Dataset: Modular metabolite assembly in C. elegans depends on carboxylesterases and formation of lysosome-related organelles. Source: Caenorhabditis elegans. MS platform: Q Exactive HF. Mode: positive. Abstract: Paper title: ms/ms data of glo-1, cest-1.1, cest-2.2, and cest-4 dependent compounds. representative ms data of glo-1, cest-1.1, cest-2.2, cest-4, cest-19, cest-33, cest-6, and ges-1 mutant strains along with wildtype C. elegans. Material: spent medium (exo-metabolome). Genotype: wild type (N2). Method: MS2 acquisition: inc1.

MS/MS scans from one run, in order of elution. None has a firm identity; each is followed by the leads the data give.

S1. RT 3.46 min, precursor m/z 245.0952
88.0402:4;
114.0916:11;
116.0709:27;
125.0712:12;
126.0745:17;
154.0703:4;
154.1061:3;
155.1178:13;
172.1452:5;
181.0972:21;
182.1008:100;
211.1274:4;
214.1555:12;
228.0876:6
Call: Ion formula probably C10H17N2O3S+.

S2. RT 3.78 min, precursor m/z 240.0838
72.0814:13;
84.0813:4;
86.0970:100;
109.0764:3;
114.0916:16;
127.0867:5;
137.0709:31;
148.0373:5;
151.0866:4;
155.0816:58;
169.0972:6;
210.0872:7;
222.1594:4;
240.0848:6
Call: Low-mass fragments fit 137.0709 C7H9N2O+, 114.0916 C6H12NO+, 86.0970 C5H12N+, 72.0814 C4H10N+. Formula: undetermined. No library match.

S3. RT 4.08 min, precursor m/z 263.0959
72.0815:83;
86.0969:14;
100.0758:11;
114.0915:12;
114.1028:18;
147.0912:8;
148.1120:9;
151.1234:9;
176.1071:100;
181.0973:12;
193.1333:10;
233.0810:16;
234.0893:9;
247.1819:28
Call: Tentatively Thiochrome, CC1=C(CCO)SC2=Nc3nc(C)ncc3CN21 (C12H14N4OS, [M+H]+). This spectrum alone may not be enough to confirm it. Estimated probability 0.61.
Peaks: 176.1071 = C11H14NO+ loss of CHN3S | 148.1120 = C10H14N+ loss of C2HN3OS | 147.0912 = C9H11N2+ loss of C3H4N2OS | 114.0915 = C6H12NO+ loss of C6H3N3S | 100.0758 = C5H10NO+ loss of C7H5N3S | 72.0815 = C4H10N+ loss of C8H5N3OS
Ranked candidates for C12H14N4OS [M+H]+: Thiochrome, CC1=C(CCO)SC2=Nc3nc(C)ncc3CN21 0.61 | none of these 0.39

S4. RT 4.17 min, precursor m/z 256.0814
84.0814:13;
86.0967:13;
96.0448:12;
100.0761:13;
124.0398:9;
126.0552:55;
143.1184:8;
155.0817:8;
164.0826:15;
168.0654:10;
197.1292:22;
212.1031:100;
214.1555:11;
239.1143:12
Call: Ion formula probably C11H14NO6+.

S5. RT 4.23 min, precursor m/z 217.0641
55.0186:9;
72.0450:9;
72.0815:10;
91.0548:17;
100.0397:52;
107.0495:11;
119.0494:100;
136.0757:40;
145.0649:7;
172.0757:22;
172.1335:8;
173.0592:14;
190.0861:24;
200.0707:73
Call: Likely formula C8H12N2O3S ([M+H]+, ion C8H13N2O3S+). Estimated probability 0.82.
Peaks: 136.0757 = C8H10NO+ loss of H3NO2S | 119.0494 = C8H7O+ loss of H6N2O2S | 107.0495 = C7H7O+ loss of CH6N2O2S | 100.0397 = C4H6NO2+ loss of C4H7NOS | 91.0548 = C7H7+ loss of CH6N2O3S | 72.0815 = C4H10N+ loss of C4H3NO3S | 72.0450 = C3H6NO+ loss of C5H7NO2S | 55.0186 = C3H3O+ loss of C5H10N2O2S

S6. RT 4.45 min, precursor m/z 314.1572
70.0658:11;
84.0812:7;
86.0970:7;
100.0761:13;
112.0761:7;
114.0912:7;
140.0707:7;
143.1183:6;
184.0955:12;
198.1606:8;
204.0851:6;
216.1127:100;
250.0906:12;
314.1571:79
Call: Low-mass fragments fit 143.1183 C7H15N2O+, 112.0761 C6H10NO+, 100.0761 C5H10NO+, 86.0970 C5H12N+, 84.0812 C5H10N+, 70.0658 C4H8N+. Ranked ion formulas (unconfirmed): C13H25NNaO6+ (77% of fragment height). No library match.

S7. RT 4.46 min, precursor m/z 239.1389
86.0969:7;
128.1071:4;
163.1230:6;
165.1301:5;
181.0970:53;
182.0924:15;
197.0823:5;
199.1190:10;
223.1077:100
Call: Ion formula probably C12H19N2O3+. Estimated probability 0.61.
Peaks: 223.1077 = C11H15N2O3+ loss of CH4 | 181.0970 = C9H13N2O2+ loss of C3H6O | 163.1230 = C10H15N2+ loss of C2H4O3 | 128.1071 = C7H14NO+ loss of C5H5NO2 | 86.0969 = C5H12N+ loss of C7H7NO3
Ranked candidates for C12H18N2O3 [M+H]+: N-(5-acetamidopentyl)furan-2-carboxamide, CC(=O)NCCCCCNC(=O)c1ccco1 (in silico) 0.11 | none of these 0.89

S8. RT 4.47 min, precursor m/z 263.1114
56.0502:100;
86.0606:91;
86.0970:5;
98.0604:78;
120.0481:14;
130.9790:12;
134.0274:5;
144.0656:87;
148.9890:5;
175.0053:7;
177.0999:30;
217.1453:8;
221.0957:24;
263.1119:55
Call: Ion formula probably C10H16N4NaO3+. Estimated probability 0.63.
Peaks: 263.1119 = C10H16N4NaO3+ (precursor) | 177.0999 = C8H14N2NaO+ loss of C2H2N2O2 | 144.0656 = C6H10NO3+ loss of C4H6N3Na | 98.0604 = C5H8NO+ loss of C5H8N3NaO2 | 86.0970 = C5H12N+ loss of C5H4N3NaO3 | 86.0606 = C4H8NO+ loss of C6H8N3NaO2 | 56.0502 = C3H6N+
